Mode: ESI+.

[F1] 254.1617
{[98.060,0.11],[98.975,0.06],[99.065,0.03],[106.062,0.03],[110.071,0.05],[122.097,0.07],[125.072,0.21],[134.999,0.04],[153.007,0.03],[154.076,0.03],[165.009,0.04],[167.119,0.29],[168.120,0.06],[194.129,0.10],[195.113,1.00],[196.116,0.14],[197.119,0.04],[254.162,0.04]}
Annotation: Tentatively Verpacamide A, NC(N)=NCCCC1NC(=O)C2CCCN2C1=O or a related isomer (C11H19N5O2, [M+H]+). Retention 19 s.
Peak assignments: 98.060 = C5H8NO+; 110.071 = C5H8N3+; 122.097 = C8H12N+; 125.072 = C6H9N2O+; 167.119 = C9H15N2O+ loss of C2H5N3O; 194.129 = C10H16N3O+ loss of CH4N2O; 195.113 = C10H15N2O2+ loss of CH5N3; 254.162 = C11H20N5O2+ (precursor)
Chance of each structure for C11H19N5O2 [M+H]+: 65% Verpacamide A, NC(N)=NCCCC1NC(=O)C2CCCN2C1=O; 35% other

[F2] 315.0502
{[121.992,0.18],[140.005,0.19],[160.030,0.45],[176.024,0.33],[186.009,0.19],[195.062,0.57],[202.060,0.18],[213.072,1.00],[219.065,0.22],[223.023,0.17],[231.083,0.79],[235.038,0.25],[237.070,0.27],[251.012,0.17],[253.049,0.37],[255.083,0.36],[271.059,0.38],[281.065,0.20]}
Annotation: Tentative composition C16H11O7+. A better scan would help confirm this. Some main peaks are unassigned, so the spectrum may be mixed. Retention 21 s.

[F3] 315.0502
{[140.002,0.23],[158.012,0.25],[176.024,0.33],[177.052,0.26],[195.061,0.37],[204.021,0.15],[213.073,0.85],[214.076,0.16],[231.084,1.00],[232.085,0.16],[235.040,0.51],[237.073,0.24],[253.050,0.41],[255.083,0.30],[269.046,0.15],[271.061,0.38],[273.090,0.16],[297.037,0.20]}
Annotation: Tentative composition C16H11O7+. A better scan would help confirm this. Some main peaks are unassigned, so the spectrum may be mixed. Retention 26 s.

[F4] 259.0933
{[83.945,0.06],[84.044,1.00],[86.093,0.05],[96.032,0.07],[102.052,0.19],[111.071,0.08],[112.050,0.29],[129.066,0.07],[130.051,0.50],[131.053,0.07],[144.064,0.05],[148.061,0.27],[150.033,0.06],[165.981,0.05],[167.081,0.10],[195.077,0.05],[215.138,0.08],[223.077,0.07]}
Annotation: Ion formula C10H15N2O6+; adduct and structure open. Likely class: Carboxylic acids and derivatives. A better scan would help confirm this. Retention 27 s.
Peak assignments: 84.044 = C4H6NO+; 129.066 = C5H9N2O2+; 130.051 = C5H8NO3+; 148.061 = C5H10NO4+; 167.081 = C8H11N2O2+ loss of C2H4O4; 195.077 = C9H11N2O3+ loss of CH2O2 + H2O
Chance of each structure: 25% .gamma.-Glutamyl-L-glutamic Acid, NC(CCC(=O)NC(CCC(=O)O)C(=O)O)C(=O)O as [M+H-H2O]+; 4% O=C(O)CCC1N=C(O)C(CCC(=O)O)N=C1O as [M+H]+; 71% other

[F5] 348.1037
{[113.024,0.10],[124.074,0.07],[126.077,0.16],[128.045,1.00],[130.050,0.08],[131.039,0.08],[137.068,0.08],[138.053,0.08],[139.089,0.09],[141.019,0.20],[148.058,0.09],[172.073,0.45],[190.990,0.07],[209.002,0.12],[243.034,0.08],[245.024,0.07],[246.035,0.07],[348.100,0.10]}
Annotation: Tentative composition C12H18N3O9+. Retention 28 s.
Peak assignments: 113.024 = C5H5O3+; 128.045 = C4H6N3O2+; 141.019 = C6H5O4+; 172.073 = C6H10N3O3+; 246.035 = C7H8N3O7+
Chance of each structure for C12H17N3O9 [M+H]+: 40% Cc1ncc([N+](=O)[O-])n1CCOC1OC(C(=O)O)C(O)C(O)C1O; 4% Cc1nc([N+](=O)[O-])cn1CCOC1OC(C(=O)O)C(O)C(O)C1O (in silico); 56% other

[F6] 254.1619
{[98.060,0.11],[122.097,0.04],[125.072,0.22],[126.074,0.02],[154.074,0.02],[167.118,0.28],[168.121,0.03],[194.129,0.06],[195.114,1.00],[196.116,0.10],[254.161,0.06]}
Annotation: Tentatively Verpacamide A, NC(N)=NCCCC1NC(=O)C2CCCN2C1=O or a related isomer (C11H19N5O2, [M+H]+). Likely class: Carboxylic acids and derivatives. Retention 30 s.
Peak assignments: 98.060 = C5H8NO+; 122.097 = C8H12N+; 125.072 = C6H9N2O+; 167.118 = C9H15N2O+ loss of C2H5N3O; 194.129 = C10H16N3O+ loss of CH4N2O; 195.114 = C10H15N2O2+ loss of CH5N3; 254.161 = C11H20N5O2+ (precursor)
Chance of each structure for C11H19N5O2 [M+H]+: 68% Verpacamide A, NC(N)=NCCCC1NC(=O)C2CCCN2C1=O; 32% other

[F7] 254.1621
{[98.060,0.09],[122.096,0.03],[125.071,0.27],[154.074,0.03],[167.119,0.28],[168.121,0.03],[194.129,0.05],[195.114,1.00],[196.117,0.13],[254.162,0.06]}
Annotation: Tentatively Verpacamide A, NC(N)=NCCCC1NC(=O)C2CCCN2C1=O or a related isomer (C11H19N5O2, [M+H]+). Likely class: Carboxylic acids and derivatives. Retention 31 s.
Peak assignments: 98.060 = C5H8NO+; 125.071 = C6H9N2O+; 167.119 = C9H15N2O+ loss of C2H5N3O; 194.129 = C10H16N3O+ loss of CH4N2O; 195.114 = C10H15N2O2+ loss of CH5N3; 254.162 = C11H20N5O2+ (precursor)
Chance of each structure for C11H19N5O2 [M+H]+: 68% Verpacamide A, NC(N)=NCCCC1NC(=O)C2CCCN2C1=O; 32% other

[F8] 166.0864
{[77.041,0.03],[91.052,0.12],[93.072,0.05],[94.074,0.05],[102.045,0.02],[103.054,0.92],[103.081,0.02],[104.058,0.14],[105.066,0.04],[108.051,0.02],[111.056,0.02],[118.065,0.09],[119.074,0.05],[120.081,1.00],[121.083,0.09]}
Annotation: C9H12NO2+; most likely C9H11NO2 as [M+H]+. No structure assigned. A better scan would help confirm this. Retention 32 s.
Peak assignments: 103.054 = C8H7+ loss of CH5NO2; 118.065 = C8H8N+ loss of CH4O2; 120.081 = C8H10N+ loss of CH2O2
Chance of each structure for C9H11NO2 [M+H]+: 30% Phenylalanine, NC(Cc1ccccc1)C(=O)O; 70% other

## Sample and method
Organism or sample type: Mus musculus
Acquired on: impact
Material: feces
Genotype: ApoE knockout
Study: ApoE-Knockout Mice Hypoxia Antibiotics
